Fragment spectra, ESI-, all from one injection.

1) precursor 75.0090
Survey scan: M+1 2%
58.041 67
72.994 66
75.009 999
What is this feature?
Composition C2H3O3-; not identified further. Observed at 14.2 min. Energy setting: 53.

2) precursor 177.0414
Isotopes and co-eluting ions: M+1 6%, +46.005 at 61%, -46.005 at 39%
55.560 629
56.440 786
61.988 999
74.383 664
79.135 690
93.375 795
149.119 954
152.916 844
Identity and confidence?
Ion formula probably C7H5N4O2-. Some main peaks are unassigned, so the spectrum may be mixed. Observed at 13.8 min. Energy setting: 53.

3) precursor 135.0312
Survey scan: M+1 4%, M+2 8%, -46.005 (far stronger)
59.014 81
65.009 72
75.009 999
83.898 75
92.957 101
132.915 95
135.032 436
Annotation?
No confident formula. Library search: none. Observed at 14.0 min. Energy setting: 53.

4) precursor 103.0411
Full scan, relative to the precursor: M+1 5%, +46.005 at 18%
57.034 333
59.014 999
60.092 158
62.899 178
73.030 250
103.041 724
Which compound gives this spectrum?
No confident formula. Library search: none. Observed at 14.2 min. Energy setting: 53.

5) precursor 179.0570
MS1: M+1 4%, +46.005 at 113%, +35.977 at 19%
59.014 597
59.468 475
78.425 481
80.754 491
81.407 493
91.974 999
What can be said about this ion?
Ion formula probably C7H7N4O2-. A better scan would help confirm this. Some main peaks are unassigned, so the spectrum may be mixed. Observed at 13.8 min. Energy setting: 53.

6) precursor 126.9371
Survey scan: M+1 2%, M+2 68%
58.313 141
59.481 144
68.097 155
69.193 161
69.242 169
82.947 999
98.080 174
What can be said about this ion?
Reads as inorganic or metal-containing ion. Observed at 14.2 min. Energy setting: 53.

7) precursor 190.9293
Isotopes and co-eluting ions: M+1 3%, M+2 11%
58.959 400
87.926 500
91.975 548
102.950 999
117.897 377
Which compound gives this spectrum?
Reads as inorganic or metal-containing ion. Observed at 14.0 min. Energy setting: 53.

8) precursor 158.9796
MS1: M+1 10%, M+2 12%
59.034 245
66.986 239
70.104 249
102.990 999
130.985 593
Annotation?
Reads as inorganic or metal-containing ion. A better scan would help confirm this. Observed at 14.1 min. Energy setting: 53.

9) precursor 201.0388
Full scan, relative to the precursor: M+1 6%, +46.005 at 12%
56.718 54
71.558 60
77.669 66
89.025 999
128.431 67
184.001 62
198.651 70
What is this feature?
Likely formula C7H8N4O2 ([M+Na-2H]-, ion C7H6N4NaO2-). This ion alone may not settle the call. Observed at 14.1 min. Energy setting: 53.

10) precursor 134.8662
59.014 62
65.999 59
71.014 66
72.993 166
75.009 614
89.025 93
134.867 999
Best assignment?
No confident formula. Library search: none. The spectrum may be mixed. Observed at 14.1 min. Energy setting: 53.

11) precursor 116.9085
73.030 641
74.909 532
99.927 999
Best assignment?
Reads as inorganic or metal-containing ion. A better scan would help confirm this. The spectrum may be mixed. Observed at 13.9 min. Energy setting: 53.

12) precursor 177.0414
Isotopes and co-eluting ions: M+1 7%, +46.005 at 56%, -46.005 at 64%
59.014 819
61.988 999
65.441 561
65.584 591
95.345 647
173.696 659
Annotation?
Ion formula probably C7H5N4O2-. This ion alone may not settle the call. Some main peaks are unassigned, so the spectrum may be mixed. Observed at 14.2 min. Energy setting: 53.

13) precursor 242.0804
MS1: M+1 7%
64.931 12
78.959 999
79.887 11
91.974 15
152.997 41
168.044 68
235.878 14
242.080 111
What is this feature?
Fragment formulas: 168.044 C4H11NO4P-, 78.959 O3P-. Likely formula C7H18NO6P ([M-H]-, ion C7H17NO6P-). Observed at 13.8 min. Energy setting: 53.

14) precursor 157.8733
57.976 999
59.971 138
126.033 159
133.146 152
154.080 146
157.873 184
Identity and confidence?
Reads as inorganic or metal-containing ion. A better scan would help confirm this. Observed at 14.1 min. Energy setting: 53.

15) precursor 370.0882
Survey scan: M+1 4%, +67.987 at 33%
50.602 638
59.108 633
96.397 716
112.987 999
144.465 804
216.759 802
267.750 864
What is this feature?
Ion formula probably C10H22NNaO10P-. This ion alone may not settle the call. Some main peaks are unassigned, so the spectrum may be mixed. Observed at 13.9 min. Energy setting: 53.

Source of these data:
Sample origin: Rattus norvegicus
MS platform: Thermo Q Exactive Orbitrap
Study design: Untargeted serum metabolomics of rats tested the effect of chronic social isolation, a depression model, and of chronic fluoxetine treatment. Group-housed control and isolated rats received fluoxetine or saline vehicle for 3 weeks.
Material: serum
Treatment: fluoxetine
Time: 3 weeks treatment
Dose: 15 mg/kg/day
Health: control (group housed)
Project: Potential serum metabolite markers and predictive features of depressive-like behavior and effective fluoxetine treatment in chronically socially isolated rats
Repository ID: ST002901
